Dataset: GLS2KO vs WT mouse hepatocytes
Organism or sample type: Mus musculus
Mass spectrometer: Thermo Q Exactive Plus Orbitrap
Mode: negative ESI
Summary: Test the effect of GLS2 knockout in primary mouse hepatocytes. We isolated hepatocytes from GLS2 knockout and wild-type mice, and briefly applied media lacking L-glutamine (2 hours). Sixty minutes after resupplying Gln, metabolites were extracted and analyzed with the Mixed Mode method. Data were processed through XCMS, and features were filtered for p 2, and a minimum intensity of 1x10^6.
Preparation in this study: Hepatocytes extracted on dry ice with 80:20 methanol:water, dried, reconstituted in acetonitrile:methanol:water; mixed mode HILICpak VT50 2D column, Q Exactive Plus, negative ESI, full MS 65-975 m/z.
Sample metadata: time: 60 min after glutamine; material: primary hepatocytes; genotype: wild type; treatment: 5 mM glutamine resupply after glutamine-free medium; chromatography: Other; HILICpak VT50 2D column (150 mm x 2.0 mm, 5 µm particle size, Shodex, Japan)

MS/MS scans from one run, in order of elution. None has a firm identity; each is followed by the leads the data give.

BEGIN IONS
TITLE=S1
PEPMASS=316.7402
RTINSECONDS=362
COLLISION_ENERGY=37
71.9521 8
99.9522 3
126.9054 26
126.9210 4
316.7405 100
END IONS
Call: Likely inorganic or metal-containing ion.

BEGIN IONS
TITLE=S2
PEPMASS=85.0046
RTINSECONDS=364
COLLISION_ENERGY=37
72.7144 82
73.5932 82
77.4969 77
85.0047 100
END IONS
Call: Composition C2HN2O2-; not identified further. A better scan would help confirm this. Much of the strong signal is not assigned to this ion.

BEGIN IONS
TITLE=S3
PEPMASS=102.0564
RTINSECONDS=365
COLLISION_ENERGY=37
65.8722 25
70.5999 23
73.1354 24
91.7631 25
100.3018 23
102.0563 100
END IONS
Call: Composition C4H8NO2-; not identified further. May be an in-source fragment. Much of the strong signal is not assigned to this ion.

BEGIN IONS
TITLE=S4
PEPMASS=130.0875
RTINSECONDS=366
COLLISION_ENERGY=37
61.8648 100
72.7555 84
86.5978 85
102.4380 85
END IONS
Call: Composition C6H12NO2-; not identified further. A better scan would help confirm this. Much of the strong signal is not assigned to this ion. The spectrum may be mixed.

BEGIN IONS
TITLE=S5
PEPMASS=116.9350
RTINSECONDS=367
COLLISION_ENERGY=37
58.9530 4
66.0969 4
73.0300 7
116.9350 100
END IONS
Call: Ion formula probably C3H2Br-.

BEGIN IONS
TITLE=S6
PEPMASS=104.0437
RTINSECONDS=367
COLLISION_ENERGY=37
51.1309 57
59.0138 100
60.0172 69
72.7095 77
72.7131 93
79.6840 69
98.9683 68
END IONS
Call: Composition C4H7O3-; not identified further. The selected precursor is its M+1 isotope peak.

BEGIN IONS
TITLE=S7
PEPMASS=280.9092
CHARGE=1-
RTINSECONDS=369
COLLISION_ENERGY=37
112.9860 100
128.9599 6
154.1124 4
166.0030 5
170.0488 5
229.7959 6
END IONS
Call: Likely inorganic or metal-containing ion.

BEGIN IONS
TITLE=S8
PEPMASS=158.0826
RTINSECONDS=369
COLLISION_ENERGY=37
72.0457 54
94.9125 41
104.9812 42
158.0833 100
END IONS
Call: Likely formula C7H13NO3 ([M-H]-, ion C7H12NO3-).

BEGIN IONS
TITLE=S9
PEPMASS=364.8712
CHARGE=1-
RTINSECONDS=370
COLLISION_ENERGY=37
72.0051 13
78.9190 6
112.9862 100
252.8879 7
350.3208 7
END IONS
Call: Likely inorganic or metal-containing ion.

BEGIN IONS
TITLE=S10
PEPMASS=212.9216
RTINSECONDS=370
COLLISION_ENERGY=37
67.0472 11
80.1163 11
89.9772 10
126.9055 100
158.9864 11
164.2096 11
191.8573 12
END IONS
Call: Likely inorganic or metal-containing ion.

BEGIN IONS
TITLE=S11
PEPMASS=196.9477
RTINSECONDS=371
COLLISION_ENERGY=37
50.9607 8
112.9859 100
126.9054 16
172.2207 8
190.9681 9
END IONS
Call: Likely inorganic or metal-containing ion.

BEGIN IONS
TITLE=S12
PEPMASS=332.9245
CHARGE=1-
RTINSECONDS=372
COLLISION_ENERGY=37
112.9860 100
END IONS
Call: Likely inorganic or metal-containing ion.

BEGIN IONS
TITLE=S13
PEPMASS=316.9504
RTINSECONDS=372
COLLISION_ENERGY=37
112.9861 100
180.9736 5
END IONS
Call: Reads as salt cluster ion (C5HO6F6Na2-).

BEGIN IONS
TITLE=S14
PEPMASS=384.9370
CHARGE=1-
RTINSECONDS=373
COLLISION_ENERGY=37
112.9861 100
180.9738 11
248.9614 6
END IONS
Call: Reads as salt cluster ion (C6O6F9Na2-).

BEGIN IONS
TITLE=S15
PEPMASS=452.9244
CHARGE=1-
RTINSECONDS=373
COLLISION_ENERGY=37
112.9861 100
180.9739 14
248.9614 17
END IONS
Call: Likely inorganic or metal-containing ion.

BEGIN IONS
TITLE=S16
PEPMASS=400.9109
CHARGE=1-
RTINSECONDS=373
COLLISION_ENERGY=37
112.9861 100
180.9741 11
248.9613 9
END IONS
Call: Reads as salt cluster ion (C6O6F9NaK-).

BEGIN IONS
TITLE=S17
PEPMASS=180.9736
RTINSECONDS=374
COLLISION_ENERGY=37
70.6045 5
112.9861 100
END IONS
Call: Likely formula C2HF3O2 ([M-H+HCOONa]-, ion C3HF3NaO4-). Another ion of the same compound would help confirm this.
Fragment ions: 112.9861: C2F3O2-

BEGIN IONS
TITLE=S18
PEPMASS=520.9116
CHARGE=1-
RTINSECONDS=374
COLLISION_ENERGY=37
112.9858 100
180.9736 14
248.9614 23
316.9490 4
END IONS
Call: Likely inorganic or metal-containing ion.

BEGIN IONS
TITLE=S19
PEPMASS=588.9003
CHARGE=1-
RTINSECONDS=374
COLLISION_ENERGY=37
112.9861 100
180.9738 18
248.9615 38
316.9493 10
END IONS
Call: Likely inorganic or metal-containing ion.

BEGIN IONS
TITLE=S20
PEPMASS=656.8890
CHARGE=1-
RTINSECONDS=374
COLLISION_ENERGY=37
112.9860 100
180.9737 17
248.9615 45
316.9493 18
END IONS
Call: Likely inorganic or metal-containing ion.

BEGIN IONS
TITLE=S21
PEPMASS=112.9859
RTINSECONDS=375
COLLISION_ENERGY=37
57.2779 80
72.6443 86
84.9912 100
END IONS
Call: Composition C2F3O2-; not identified further. A better scan would help confirm this. Much of the strong signal is not assigned to this ion.

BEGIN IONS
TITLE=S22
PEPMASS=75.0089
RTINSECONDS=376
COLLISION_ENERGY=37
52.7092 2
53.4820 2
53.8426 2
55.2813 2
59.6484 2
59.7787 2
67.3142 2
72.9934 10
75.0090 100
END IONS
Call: Composition C2H3O3-; not identified further. A better scan would help confirm this.

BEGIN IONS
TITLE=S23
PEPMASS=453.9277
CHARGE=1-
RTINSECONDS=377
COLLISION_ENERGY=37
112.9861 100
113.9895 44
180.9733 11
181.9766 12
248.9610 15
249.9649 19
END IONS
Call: Likely inorganic or metal-containing ion.

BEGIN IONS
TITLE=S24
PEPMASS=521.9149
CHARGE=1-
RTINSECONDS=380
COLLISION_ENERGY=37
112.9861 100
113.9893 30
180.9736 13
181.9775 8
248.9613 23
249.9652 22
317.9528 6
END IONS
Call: Likely inorganic or metal-containing ion.

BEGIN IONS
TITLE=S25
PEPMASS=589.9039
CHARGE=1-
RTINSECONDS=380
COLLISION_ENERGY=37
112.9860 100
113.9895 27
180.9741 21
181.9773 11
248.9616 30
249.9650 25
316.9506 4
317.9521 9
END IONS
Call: Likely inorganic or metal-containing ion.
